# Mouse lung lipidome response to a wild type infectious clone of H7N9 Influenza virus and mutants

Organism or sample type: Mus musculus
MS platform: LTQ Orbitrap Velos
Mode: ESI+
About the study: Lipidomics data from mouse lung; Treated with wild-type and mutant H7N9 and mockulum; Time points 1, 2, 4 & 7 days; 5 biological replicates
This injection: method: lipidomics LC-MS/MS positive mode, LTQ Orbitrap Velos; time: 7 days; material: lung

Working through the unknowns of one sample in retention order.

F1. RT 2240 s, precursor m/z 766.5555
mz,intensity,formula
95.085,6,C7H11+
109.101,4,C8H13+
121.101,3,
123.116,4,C9H15+
135.116,4,
137.132,3,
184.072,9,C5H15NO4P+
198.973,26,
219.209,3,
237.220,6,C16H29O+
239.236,5,C16H31O+
311.256,9,C19H35O3+
313.272,10,C19H37O3+
549.484,100,C35H65O4+
Call: Ion formula probably C40H81NO10P+. Estimated probability 0.54.

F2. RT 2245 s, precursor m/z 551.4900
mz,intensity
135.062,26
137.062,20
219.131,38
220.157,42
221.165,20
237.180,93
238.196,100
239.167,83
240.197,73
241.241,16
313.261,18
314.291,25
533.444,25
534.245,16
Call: Ion formula probably C35H65O4+. The selected precursor is its M+2 isotope peak.

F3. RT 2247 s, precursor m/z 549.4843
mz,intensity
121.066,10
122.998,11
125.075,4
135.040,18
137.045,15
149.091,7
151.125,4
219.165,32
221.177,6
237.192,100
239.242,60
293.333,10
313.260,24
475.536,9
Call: The ion is C35H65O4+. A better scan would help confirm this.

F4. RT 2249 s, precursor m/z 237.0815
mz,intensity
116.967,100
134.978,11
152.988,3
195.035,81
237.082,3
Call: Likely calcium adduct ion: CaC8H21O3S+. Estimated probability 0.93.

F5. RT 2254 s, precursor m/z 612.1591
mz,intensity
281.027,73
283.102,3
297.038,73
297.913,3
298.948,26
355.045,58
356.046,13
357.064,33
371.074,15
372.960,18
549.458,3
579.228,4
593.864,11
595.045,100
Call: Reads as siloxane background ion. A better scan would help confirm this. Estimated probability 0.93.

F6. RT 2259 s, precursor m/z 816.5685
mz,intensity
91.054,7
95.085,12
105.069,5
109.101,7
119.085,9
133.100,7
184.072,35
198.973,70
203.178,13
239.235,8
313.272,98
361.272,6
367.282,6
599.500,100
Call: Low-mass fragments fit 133.100 C10H13+, 119.085 C9H11+, 109.101 C8H13+, 105.069 C8H9+, 95.085 C7H11+, 91.054 C7H7+. No confident formula. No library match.

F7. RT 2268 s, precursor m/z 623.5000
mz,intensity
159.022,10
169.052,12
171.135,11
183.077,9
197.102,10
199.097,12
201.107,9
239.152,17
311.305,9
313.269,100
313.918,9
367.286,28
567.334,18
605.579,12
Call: The ion is C41H67O4+. A better scan would help confirm this. Some main peaks are unassigned, so the spectrum may be mixed.

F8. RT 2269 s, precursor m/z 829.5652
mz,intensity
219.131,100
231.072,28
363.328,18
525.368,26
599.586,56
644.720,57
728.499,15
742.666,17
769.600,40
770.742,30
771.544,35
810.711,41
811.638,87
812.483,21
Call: Ion formula probably C44H82N2O10P+.

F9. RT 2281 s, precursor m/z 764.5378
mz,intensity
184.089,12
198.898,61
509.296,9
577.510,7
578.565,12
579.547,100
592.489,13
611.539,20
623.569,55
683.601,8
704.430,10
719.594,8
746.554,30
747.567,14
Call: Ion formula probably C40H79NO10P+.

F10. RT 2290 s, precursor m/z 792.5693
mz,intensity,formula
93.069,10,C7H9+
95.085,53,C7H11+
97.101,13,C7H13+
109.101,38,C8H13+
121.100,16,C9H13+
123.116,25,C9H15+
135.116,13,C10H15+
137.132,13,C10H17+
184.072,13,C5H15NO4P+
198.973,94,
263.235,14,C18H31O+
313.272,31,C19H37O3+
337.272,18,C21H37O3+
575.500,100,C37H67O4+
Call: Ion formula probably C42H83NO10P+. Estimated probability 0.62.

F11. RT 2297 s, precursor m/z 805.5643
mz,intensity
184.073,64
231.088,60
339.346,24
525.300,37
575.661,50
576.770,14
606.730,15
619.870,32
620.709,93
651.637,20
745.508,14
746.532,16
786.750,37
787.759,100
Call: Ion formula probably C42H82N2O10P+. Some main peaks are unassigned, so the spectrum may be mixed.

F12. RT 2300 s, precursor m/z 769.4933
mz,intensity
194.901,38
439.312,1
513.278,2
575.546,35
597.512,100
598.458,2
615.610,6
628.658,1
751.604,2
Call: C40H75NaO10P+; most likely C40H75O10P as [M+Na]+. No structure assigned. Likely class: Glycerophospholipids. A better scan would help confirm this. Estimated probability 0.90.

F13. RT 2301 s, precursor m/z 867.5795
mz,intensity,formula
91.054,13,C7H7+
93.069,6,C7H9+
95.085,14,C7H11+
102.054,53,C4H8NO2+
104.070,12,C4H10NO2+
105.069,7,C8H9+
109.101,9,C8H13+
119.085,6,C9H11+
122.080,98,C4H12NO3+
131.085,6,C10H11+
145.101,8,C11H13+
184.072,56,C5H15NO4P+
623.496,15,
624.502,100,
Call: Ion formula probably C47H84N2O10P+. A better scan would help confirm this. Estimated probability 0.72.

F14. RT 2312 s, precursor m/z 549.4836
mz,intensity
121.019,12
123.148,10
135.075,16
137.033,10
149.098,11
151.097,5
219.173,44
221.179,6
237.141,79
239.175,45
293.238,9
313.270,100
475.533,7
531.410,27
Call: The ion is C35H65O4+. A better scan would help confirm this.

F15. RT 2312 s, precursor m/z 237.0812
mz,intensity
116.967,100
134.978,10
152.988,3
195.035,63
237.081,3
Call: Likely calcium adduct ion: CaC8H21O3S+. Estimated probability 0.93.

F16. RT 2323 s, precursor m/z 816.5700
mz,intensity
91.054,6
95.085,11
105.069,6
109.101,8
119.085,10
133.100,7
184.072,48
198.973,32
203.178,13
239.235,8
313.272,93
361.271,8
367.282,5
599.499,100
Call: Low-mass fragments fit 133.100 C10H13+, 119.085 C9H11+, 109.101 C8H13+, 105.069 C8H9+, 95.085 C7H11+, 91.054 C7H7+. No confident formula. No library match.

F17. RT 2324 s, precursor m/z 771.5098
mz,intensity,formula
95.085,3,
120.965,2,
176.991,3,
184.072,6,
195.001,100,C3H9NaO6P+
196.005,15,
197.006,14,
313.272,8,C19H37O3+
339.287,2,
343.260,3,
575.494,2,
576.506,3,
577.506,17,
599.489,9,
Call: Ion formula probably C40H77NaO10P+.

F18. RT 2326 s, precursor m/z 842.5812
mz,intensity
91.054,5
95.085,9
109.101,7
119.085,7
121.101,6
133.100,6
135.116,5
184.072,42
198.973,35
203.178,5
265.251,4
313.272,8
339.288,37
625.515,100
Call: Low-mass fragments fit 133.100 C10H13+, 121.101 C9H13+, 119.085 C9H11+, 109.101 C8H13+, 95.085 C7H11+. No confident formula. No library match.

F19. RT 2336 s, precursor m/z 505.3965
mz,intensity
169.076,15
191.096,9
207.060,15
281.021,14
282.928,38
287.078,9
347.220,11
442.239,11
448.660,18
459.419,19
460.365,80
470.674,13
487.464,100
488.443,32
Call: Ion formula probably C30H53N2O4+. A better scan would help confirm this. Some main peaks are unassigned, so the spectrum may be mixed.

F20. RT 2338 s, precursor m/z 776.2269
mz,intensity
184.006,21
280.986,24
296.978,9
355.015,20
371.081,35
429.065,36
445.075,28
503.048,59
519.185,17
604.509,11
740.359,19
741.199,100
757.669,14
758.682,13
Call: Reads as siloxane background ion. A better scan would help confirm this. Estimated probability 0.93.

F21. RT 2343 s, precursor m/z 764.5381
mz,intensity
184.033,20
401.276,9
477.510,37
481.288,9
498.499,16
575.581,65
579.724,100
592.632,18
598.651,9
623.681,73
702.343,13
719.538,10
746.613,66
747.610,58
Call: Ion formula probably C40H79NO10P+. A better scan would help confirm this. Some main peaks are unassigned, so the spectrum may be mixed.

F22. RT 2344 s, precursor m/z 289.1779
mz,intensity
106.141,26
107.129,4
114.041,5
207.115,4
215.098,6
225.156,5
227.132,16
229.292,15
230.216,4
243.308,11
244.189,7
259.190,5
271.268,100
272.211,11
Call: Ion formula probably C18H25O3+. A better scan would help confirm this. Some main peaks are unassigned, so the spectrum may be mixed.

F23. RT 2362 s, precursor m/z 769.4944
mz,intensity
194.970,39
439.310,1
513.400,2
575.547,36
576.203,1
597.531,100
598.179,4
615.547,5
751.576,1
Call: Ion formula probably C40H75NaO10P+. A better scan would help confirm this.

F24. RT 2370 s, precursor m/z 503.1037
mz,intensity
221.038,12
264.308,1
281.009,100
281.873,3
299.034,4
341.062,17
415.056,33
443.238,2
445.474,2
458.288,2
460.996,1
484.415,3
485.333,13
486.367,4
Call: Reads as siloxane background ion. A better scan would help confirm this. Estimated probability 0.93.

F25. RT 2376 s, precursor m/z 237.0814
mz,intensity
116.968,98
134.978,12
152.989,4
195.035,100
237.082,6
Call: Likely calcium adduct ion: CaC8H21O3S+. Estimated probability 0.93.

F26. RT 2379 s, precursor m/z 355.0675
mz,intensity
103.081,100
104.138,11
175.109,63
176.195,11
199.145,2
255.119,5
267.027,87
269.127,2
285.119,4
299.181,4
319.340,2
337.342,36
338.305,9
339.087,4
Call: Reads as siloxane background ion. A better scan would help confirm this. Estimated probability 0.93.

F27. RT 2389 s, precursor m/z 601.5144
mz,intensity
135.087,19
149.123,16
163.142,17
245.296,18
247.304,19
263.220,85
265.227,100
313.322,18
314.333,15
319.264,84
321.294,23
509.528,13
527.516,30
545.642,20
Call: Ion formula probably C39H69O4+. A better scan would help confirm this.

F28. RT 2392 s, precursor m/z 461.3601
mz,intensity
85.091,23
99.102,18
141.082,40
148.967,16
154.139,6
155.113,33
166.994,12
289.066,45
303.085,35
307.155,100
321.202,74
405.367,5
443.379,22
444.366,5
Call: The ion is C29H49O4+. A better scan would help confirm this. Some main peaks are unassigned, so the spectrum may be mixed.

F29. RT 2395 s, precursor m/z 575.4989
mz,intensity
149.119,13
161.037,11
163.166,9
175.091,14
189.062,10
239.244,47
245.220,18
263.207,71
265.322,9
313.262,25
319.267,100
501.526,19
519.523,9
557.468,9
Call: The ion is C37H67O4+. A better scan would help confirm this. Some main peaks are unassigned, so the spectrum may be mixed.
